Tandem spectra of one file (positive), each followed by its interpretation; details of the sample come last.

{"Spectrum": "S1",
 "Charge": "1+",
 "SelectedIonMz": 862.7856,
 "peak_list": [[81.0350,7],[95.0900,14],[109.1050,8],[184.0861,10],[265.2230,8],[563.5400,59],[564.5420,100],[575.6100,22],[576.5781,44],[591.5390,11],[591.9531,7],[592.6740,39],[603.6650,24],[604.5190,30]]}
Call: Best ion formula, uncertain: C54H104NO6+. RT 42.3 min.

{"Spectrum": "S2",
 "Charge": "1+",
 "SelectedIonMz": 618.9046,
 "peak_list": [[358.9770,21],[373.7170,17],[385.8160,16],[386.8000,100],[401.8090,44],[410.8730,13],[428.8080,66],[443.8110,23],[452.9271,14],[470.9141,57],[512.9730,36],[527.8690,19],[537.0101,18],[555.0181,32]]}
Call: Likely inorganic or metal-containing ion. RT 42.3 min.

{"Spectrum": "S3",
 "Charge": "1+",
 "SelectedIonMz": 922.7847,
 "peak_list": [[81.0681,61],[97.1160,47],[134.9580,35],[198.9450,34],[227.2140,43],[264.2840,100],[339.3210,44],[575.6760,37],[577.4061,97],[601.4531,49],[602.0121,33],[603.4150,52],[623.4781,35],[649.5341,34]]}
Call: Best ion formula, uncertain: C59H104NO6+. Much of the strong signal is not assigned to this ion. RT 42.3 min.

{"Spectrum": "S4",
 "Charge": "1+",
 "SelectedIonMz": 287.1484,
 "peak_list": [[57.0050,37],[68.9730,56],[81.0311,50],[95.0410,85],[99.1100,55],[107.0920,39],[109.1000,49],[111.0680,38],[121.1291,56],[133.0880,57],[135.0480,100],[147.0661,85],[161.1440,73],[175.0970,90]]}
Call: No confident match or formula. RT 42.4 min.

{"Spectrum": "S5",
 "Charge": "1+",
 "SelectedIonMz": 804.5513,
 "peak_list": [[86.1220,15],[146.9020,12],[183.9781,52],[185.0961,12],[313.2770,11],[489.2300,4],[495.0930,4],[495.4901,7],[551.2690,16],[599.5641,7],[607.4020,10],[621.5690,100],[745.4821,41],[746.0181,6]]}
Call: Best ion formula, uncertain: C44H80NNaO8P+. RT 42.4 min.

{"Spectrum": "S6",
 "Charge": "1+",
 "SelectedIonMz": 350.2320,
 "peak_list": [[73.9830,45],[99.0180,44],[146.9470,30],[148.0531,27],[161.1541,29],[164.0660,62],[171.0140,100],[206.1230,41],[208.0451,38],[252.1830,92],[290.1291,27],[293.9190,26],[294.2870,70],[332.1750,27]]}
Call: Unassigned. RT 42.4 min.

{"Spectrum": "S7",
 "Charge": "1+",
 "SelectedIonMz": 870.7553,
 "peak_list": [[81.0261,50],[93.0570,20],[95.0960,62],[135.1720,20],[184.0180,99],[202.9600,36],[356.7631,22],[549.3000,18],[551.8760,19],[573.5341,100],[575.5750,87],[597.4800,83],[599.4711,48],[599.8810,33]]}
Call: Composition C55H100NO6+; not identified further. Much of the strong signal is not assigned to this ion. RT 42.4 min.

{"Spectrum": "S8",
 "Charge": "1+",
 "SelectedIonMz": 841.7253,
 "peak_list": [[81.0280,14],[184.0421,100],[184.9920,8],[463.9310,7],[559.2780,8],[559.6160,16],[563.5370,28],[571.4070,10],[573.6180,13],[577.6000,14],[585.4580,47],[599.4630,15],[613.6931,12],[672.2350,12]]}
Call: Composition C52H98NaO6+; not identified further. Another ion of the same compound would help confirm this. RT 42.4 min.

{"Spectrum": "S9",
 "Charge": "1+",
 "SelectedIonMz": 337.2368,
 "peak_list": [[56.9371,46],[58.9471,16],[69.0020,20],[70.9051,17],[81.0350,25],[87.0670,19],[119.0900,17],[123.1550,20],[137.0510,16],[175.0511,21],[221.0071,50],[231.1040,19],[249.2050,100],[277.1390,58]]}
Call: Best ion formula, uncertain: C20H33O4+. Much of the strong signal is not assigned to this ion. RT 42.4 min.

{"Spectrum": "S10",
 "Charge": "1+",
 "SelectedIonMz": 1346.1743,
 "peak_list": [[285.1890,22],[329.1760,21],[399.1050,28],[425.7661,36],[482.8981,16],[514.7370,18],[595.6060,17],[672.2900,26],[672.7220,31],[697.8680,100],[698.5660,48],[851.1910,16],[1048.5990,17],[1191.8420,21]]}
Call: Best ion formula, uncertain: C94H153O4+. Another ion of the same compound would help confirm this. Much of the strong signal is not assigned to this ion. RT 42.4 min.

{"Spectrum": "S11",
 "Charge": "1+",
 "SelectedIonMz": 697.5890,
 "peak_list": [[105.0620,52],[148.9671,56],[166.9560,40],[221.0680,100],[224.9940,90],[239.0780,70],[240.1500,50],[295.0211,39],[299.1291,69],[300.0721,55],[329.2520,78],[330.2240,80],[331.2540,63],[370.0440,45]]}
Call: Composition C47H78NaO2+; not identified further. This scan alone may not settle the call. Much of the strong signal is not assigned to this ion. RT 42.4 min.

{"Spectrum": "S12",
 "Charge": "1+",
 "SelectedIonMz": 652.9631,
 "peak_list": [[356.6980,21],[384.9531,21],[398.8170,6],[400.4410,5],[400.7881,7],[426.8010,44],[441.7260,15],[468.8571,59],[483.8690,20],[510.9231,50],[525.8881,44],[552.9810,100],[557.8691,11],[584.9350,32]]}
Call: Likely inorganic or metal-containing ion. RT 42.4 min.

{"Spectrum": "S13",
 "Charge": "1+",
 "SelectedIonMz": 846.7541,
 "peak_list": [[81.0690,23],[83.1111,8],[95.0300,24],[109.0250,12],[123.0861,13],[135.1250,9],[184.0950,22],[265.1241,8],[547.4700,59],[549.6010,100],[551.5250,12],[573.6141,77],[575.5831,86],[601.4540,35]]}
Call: Best ion formula, uncertain: C53H100NO6+. RT 42.4 min.

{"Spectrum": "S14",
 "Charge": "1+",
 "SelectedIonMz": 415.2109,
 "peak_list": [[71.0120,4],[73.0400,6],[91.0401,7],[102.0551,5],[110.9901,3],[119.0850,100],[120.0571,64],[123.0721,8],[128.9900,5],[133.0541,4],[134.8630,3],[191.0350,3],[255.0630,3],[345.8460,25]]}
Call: No confident match or formula. RT 42.4 min.

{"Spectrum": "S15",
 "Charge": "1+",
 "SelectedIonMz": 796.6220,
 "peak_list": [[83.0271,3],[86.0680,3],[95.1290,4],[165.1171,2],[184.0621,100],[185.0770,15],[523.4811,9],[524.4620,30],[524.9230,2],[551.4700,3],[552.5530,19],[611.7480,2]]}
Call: Best ion formula, uncertain: C46H87NO7P+. RT 42.4 min.

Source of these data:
Organism or sample type: Homo sapiens
MS platform: Orbitrap Eclipse
Preparation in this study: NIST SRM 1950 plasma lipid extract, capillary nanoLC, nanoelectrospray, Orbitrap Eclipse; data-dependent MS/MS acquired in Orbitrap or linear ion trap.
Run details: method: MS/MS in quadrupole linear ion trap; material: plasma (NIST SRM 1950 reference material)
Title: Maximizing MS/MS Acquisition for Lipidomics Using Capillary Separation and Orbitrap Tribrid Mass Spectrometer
